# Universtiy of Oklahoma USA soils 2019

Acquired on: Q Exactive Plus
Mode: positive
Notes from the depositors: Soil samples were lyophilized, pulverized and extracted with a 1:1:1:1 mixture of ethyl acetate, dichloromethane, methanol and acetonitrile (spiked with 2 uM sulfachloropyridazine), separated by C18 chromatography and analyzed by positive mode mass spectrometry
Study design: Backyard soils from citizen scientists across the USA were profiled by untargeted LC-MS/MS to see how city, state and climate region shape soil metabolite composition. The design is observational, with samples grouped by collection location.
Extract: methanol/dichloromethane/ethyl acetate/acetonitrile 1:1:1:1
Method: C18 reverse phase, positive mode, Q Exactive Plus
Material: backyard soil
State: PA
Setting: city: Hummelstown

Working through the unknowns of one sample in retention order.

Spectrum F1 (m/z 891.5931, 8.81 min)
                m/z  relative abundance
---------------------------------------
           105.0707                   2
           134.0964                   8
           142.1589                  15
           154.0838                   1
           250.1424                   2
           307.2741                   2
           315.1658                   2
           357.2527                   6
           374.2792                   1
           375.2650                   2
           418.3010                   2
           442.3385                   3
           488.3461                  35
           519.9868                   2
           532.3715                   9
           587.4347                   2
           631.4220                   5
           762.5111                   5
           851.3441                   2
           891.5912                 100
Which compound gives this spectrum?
Fragments with one fitting formula: 142.1589 C9H20N+, 134.0964 C9H12N+.

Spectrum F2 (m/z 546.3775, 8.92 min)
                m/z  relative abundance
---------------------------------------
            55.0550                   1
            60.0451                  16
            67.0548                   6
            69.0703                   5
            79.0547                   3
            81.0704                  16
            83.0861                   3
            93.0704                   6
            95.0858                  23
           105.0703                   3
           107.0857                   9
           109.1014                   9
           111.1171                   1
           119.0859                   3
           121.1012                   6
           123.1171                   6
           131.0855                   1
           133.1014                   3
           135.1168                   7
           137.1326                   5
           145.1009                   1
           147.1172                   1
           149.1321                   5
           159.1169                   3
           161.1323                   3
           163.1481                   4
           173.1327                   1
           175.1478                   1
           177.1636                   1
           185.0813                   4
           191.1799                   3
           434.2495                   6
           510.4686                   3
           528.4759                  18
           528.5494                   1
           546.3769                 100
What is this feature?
Best ion formula, uncertain: C30H53NNaO6+. Another ion of the same compound would help confirm this. Confidence 0.58.
Peak formulas, by exact mass: 546.3769 = precursor | 191.1799 = C14H23+ | 185.0813 = C9H13O4+ | 177.1636 = C13H21+ | 175.1478 = C13H19+ | 173.1327 = C13H17+ | 163.1481 = C12H19+ | 161.1323 = C12H17+ | 159.1169 = C12H15+ | 149.1321 = C11H17+ | 147.1172 = C11H15+ | 145.1009 = C11H13+ | 137.1326 = C10H17+ | 135.1168 = C10H15+ | 133.1014 = C10H13+ | 131.0855 = C10H11+ | 123.1171 = C9H15+ | 121.1012 = C9H13+ | 119.0859 = C9H11+ | 109.1014 = C8H13+ | 107.0857 = C8H11+ | 105.0703 = C8H9+ | 95.0858 = C7H11+ | 93.0704 = C7H9+ | 83.0861 = C6H11+ | 81.0704 = C6H9+ | 79.0547 = C6H7+ | 69.0703 = C5H9+ | 67.0548 = C5H7+ | 60.0451 = C2H6NO+ | 55.0550 = C4H7+

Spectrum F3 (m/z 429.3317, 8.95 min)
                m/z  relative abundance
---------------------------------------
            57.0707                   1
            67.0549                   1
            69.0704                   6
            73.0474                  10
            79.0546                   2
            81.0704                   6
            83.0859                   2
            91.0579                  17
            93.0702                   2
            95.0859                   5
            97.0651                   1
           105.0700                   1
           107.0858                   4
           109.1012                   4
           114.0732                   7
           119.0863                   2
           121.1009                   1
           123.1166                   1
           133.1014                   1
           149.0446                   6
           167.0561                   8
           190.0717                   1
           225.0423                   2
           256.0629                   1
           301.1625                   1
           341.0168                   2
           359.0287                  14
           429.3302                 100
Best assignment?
Fragments with one fitting formula: 133.1014 C10H13+, 123.1166 C9H15+, 121.1009 C9H13+, 119.0863 C9H11+, 109.1012 C8H13+, 107.0858 C8H11+, 105.0700 C8H9+, 97.0651 C6H9O+, 95.0859 C7H11+, 93.0702 C7H9+, 83.0859 C6H11+, 81.0704 C6H9+, 79.0546 C6H7+, 69.0704 C5H9+, 67.0549 C5H7+.

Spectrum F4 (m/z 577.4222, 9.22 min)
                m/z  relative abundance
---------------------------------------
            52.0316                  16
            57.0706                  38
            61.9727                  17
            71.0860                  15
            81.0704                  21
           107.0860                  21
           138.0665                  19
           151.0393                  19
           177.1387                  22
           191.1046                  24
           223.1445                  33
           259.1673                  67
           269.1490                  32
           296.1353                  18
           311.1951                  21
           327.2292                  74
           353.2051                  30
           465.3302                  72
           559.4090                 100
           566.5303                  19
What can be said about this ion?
Fragments with one fitting formula: 138.0665 C6H8N3O+, 107.0860 C8H11+, 81.0704 C6H9+, 71.0860 C5H11+, 57.0706 C4H9+.

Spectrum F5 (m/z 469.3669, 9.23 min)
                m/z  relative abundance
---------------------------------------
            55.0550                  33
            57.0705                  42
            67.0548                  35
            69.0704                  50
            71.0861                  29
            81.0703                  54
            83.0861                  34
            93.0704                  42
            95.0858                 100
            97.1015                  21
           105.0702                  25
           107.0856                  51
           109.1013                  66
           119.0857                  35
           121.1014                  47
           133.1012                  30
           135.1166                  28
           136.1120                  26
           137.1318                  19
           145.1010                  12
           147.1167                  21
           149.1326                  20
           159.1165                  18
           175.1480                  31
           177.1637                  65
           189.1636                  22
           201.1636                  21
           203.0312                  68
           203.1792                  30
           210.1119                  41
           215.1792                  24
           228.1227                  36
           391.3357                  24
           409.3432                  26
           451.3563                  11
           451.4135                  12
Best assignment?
C31H49O3+; most likely C31H48O3 as [M+H]+. No structure assigned. Confidence 0.83.
Peak formulas, by exact mass: 451.3563 = C31H47O2+ (loss of H2O) | 391.3357 = C29H43+ (loss of C2H6O3) | 215.1792 = C16H23+ | 203.1792 = C15H23+ | 201.1636 = C15H21+ | 189.1636 = C14H21+ | 177.1637 = C13H21+ | 175.1480 = C13H19+ | 159.1165 = C12H15+ | 149.1326 = C11H17+ | 147.1167 = C11H15+ | 145.1010 = C11H13+ | 137.1318 = C10H17+ | 135.1166 = C10H15+ | 133.1012 = C10H13+ | 121.1014 = C9H13+ | 119.0857 = C9H11+ | 109.1013 = C8H13+ | 107.0856 = C8H11+ | 105.0702 = C8H9+ | 97.1015 = C7H13+ | 95.0858 = C7H11+ | 93.0704 = C7H9+ | 83.0861 = C6H11+ | 81.0703 = C6H9+ | 71.0861 = C5H11+ | 69.0704 = C5H9+ | 67.0548 = C5H7+ | 57.0705 = C4H9+ | 55.0550 = C4H7+

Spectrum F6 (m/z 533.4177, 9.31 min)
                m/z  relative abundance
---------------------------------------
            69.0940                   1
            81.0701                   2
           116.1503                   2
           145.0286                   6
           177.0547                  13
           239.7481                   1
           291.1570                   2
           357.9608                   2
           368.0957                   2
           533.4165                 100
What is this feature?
Fragments with one fitting formula: 81.0701 C6H9+. Ranked ion formulas (unconfirmed): C31H58NaO5+, score 0.13.

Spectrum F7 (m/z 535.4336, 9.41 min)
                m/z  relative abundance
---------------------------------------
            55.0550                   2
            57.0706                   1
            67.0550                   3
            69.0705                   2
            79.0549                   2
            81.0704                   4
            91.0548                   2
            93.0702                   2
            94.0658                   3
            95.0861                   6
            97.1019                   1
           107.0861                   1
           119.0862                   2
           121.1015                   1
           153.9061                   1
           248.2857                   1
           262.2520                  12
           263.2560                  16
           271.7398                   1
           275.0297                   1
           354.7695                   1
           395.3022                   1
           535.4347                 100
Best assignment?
Fragments with one fitting formula: 121.1015 C9H13+, 119.0862 C9H11+, 107.0861 C8H11+, 97.1019 C7H13+, 95.0861 C7H11+, 94.0658 C6H8N+, 93.0702 C7H9+, 91.0548 C7H7+, 81.0704 C6H9+, 79.0549 C6H7+, 69.0705 C5H9+.

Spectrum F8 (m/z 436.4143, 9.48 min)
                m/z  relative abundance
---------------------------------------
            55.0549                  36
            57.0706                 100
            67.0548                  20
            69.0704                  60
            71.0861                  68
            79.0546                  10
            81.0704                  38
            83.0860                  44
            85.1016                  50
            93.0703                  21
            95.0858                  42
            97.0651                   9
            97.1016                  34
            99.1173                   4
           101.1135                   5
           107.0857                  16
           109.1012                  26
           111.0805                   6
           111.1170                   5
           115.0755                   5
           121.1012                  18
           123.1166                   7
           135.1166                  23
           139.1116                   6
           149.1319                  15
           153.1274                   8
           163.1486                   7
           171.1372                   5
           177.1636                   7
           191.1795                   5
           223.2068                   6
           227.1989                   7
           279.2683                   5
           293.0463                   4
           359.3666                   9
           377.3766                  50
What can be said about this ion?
Best ion formula, uncertain: C28H54NO2+. Confidence 0.55.
Peak formulas, by exact mass: 359.3666 = C26H47+ (loss of C2H7NO2) | 279.2683 = C19H35O+ | 223.2068 = C15H27O+ | 191.1795 = C14H23+ | 177.1636 = C13H21+ | 171.1372 = C10H19O2+ | 163.1486 = C12H19+ | 153.1274 = C10H17O+ | 149.1319 = C11H17+ | 139.1116 = C9H15O+ | 135.1166 = C10H15+ | 123.1166 = C9H15+ | 121.1012 = C9H13+ | 115.0755 = C6H11O2+ | 111.1170 = C8H15+ | 111.0805 = C7H11O+ | 109.1012 = C8H13+ | 107.0857 = C8H11+ | 99.1173 = C7H15+ | 97.1016 = C7H13+ | 97.0651 = C6H9O+ | 95.0858 = C7H11+ | 93.0703 = C7H9+ | 85.1016 = C6H13+ | 83.0860 = C6H11+ | 81.0704 = C6H9+ | 79.0546 = C6H7+ | 71.0861 = C5H11+ | 69.0704 = C5H9+ | 67.0548 = C5H7+ | 57.0706 = C4H9+ | 55.0549 = C4H7+

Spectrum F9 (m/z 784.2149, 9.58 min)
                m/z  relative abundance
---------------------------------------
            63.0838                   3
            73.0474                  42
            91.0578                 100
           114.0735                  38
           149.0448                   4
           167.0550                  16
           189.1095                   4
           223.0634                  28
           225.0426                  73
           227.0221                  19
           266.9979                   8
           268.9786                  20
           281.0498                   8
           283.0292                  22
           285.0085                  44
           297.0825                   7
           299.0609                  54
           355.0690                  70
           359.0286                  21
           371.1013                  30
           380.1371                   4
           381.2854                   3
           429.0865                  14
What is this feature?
Reads as siloxane background ion. Confidence 0.95.

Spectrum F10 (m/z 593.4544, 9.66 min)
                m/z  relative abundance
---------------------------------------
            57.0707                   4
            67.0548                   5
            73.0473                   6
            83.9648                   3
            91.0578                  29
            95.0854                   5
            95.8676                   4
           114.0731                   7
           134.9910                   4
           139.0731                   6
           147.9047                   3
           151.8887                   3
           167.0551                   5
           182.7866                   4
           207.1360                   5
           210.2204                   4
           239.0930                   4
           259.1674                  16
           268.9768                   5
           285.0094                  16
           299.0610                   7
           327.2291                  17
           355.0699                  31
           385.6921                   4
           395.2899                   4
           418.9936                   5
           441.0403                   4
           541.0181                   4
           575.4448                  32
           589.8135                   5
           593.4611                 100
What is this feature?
Neutral losses: H2O to 575.4448. Fragments with one fitting formula: 95.0854 C7H11+, 67.0548 C5H7+.

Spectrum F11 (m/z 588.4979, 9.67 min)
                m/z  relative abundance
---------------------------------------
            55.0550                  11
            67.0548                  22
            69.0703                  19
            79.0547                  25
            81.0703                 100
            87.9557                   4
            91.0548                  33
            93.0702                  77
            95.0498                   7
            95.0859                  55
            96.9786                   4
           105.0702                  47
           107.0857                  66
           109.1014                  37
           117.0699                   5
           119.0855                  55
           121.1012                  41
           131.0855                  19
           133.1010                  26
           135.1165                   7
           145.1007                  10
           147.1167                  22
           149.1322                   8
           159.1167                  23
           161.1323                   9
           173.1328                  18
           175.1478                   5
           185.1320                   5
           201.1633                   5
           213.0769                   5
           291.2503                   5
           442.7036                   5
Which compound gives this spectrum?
Best ion formula, uncertain: C37H66NO4+. Confidence 0.78.
Peak formulas, by exact mass: 201.1633 = C15H21+ | 185.1320 = C14H17+ | 175.1478 = C13H19+ | 173.1328 = C13H17+ | 161.1323 = C12H17+ | 159.1167 = C12H15+ | 149.1322 = C11H17+ | 147.1167 = C11H15+ | 145.1007 = C11H13+ | 135.1165 = C10H15+ | 133.1010 = C10H13+ | 131.0855 = C10H11+ | 121.1012 = C9H13+ | 119.0855 = C9H11+ | 117.0699 = C9H9+ | 109.1014 = C8H13+ | 107.0857 = C8H11+ | 105.0702 = C8H9+ | 95.0859 = C7H11+ | 95.0498 = C6H7O+ | 93.0702 = C7H9+ | 91.0548 = C7H7+ | 81.0703 = C6H9+ | 79.0547 = C6H7+ | 69.0703 = C5H9+ | 67.0548 = C5H7+ | 55.0550 = C4H7+

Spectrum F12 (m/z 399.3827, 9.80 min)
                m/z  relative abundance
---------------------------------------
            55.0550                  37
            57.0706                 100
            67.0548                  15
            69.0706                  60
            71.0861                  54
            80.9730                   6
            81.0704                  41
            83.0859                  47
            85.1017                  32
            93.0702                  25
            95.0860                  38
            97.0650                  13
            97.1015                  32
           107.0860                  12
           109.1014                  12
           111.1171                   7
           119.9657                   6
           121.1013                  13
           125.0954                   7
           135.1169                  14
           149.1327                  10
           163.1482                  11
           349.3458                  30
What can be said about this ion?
C25H51O3+; most likely C25H50O3 as [M+H]+. No structure assigned. Likely class: Fatty Acyls. Confidence 0.98.
Peak formulas, by exact mass: 349.3458 = C24H45O+ (loss of CH6O2) | 163.1482 = C12H19+ | 149.1327 = C11H17+ | 135.1169 = C10H15+ | 125.0954 = C8H13O+ | 121.1013 = C9H13+ | 111.1171 = C8H15+ | 109.1014 = C8H13+ | 107.0860 = C8H11+ | 97.1015 = C7H13+ | 97.0650 = C6H9O+ | 95.0860 = C7H11+ | 93.0702 = C7H9+ | 85.1017 = C6H13+ | 83.0859 = C6H11+ | 81.0704 = C6H9+ | 71.0861 = C5H11+ | 69.0706 = C5H9+ | 67.0548 = C5H7+ | 57.0706 = C4H9+ | 55.0550 = C4H7+
Candidates for C25H50O3 [M+H]+, with the chance of each: methyl 16-hydroxytetracosanoate, CCCCCCCCC(O)CCCCCCCCCCCCCCC(=O)OC (5%) | methyl 13-hydroxytetracosanoate, CCCCCCCCCCCC(O)CCCCCCCCCCCC(=O)OC (4%) | methyl 15-hydroxytetracosanoate, CCCCCCCCCC(O)CCCCCCCCCCCCCC(=O)OC (3%) | methyl 10-hydroxytetracosanoate, CCCCCCCCCCCCCCC(O)CCCCCCCCC(=O)OC (3%) | something else (85%)
